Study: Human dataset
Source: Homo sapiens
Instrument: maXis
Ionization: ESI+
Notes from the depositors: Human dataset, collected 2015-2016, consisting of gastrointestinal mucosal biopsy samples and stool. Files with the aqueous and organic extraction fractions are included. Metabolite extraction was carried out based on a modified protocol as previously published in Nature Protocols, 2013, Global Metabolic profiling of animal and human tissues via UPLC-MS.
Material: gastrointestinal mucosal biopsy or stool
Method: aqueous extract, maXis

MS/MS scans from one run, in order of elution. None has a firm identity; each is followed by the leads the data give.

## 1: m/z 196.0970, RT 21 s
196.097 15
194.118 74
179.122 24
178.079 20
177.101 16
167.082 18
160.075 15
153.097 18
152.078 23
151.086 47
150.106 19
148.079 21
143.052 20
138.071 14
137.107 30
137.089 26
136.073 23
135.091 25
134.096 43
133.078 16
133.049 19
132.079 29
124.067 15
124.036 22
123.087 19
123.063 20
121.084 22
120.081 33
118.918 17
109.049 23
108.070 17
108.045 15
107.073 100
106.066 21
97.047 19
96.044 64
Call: Ion C10H14NO3+, likely [M+H]+ of C10H13NO3; structure open. Some main peaks are unassigned, so the spectrum may be mixed.

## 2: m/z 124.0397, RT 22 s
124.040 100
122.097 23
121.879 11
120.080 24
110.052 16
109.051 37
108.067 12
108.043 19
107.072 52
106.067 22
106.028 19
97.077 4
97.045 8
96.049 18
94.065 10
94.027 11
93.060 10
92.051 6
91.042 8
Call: Ion formula C6H6NO2+; adduct and structure open. This scan alone may not settle the call. Some main peaks are unassigned, so the spectrum may be mixed.

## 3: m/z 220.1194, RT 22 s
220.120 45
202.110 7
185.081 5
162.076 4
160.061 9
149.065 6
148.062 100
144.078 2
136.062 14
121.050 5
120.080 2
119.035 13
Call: [M+H]+ of C10H13N5O; best candidate, uncertain: Zeatin, CC(=CCNc1nc[nH]c2ncnc1-2)CO.
Annotated peaks: 220.120: precursor | 202.110: C10H12N5+ | 185.081: C10H9N4+ | 160.061: C7H6N5+ | 148.062: C6H6N5+ | 136.062: C5H6N5+ | 119.035: C5H3N4+
Chance of each structure for C10H13N5O [M+H]+: Zeatin, CC(=CCNc1nc[nH]c2ncnc1-2)CO, p=57% | 3-ethyl-1-(7H-purin-6-yl)azetidin-3-ol, CCC1(O)CN(c2ncnc3nc[nH]c23)C1, p=9% | something else, p=34%

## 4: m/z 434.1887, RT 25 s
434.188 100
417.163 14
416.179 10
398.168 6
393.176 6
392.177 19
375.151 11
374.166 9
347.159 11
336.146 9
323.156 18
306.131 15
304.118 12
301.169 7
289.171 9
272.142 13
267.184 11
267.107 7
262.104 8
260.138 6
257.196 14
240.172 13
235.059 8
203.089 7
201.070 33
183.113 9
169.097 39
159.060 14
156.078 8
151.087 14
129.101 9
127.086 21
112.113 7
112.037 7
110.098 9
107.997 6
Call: Ion C17H32N5O4S2+, likely [M+H]+ of C17H31N5O4S2; structure open. This scan alone may not settle the call.
Annotated peaks: 434.188: precursor | 417.163: C17H29N4O4S2+ | 416.179: C17H30N5O3S2+ | 398.168: C17H28N5O2S2+ | 392.177: C15H30N5O3S2+ | 375.151: C15H27N4O3S2+ | 374.166: C15H28N5O2S2+ | 323.156: C12H27N4O2S2+ | 306.131: C12H24N3O2S2+ | 304.118: C11H20N4O4S+• | 301.169: C13H25N4O2S+ | 272.142: C12H22N3O2S+ | 267.184: C10H27N4O2S+ | 262.104: C10H20N3OS2+ | 257.196: C12H25N4O2+ | 235.059: C13H15S2+ | 203.089: C13H15S+ | 183.113: C9H15N2O2+ | 169.097: C8H13N2O2+ | 151.087: C8H11N2O+ | 127.086: C6H11N2O+ | 112.113: C7H14N+

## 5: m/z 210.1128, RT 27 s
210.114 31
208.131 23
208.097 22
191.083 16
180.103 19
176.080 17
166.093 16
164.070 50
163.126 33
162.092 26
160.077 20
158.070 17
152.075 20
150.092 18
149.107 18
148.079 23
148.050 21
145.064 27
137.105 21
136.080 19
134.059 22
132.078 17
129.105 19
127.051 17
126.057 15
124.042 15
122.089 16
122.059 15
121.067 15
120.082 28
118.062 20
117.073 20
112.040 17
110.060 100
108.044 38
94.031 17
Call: Ion C11H16NO3+, likely [M+H]+ of C11H15NO3; structure open.

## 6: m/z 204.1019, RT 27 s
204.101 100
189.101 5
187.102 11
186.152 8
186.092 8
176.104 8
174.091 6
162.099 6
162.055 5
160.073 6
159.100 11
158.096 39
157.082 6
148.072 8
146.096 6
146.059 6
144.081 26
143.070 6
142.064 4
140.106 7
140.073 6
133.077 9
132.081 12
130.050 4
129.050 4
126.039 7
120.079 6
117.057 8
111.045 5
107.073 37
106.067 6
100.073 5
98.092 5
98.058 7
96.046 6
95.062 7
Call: Ion C12H14NO2+, likely [M+H]+ of C12H13NO2; structure open.

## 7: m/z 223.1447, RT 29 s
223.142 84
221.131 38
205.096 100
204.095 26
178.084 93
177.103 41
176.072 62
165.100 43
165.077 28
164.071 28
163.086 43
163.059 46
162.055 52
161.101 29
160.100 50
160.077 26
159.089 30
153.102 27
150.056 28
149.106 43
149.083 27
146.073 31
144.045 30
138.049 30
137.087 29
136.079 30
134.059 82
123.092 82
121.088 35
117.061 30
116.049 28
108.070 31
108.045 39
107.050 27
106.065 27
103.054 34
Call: Best ion formula, uncertain: C12H19N2O2+. This scan alone may not settle the call.

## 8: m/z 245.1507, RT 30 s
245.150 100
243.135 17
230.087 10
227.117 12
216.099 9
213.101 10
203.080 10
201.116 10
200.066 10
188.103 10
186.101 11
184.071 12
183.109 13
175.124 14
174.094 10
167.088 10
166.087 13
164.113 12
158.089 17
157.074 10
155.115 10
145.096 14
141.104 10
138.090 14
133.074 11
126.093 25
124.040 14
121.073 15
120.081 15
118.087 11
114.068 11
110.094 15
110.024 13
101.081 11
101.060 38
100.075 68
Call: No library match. No confident formula. Small ions: 118.087 C5H12NO2+, 101.060 C5H9O2+.
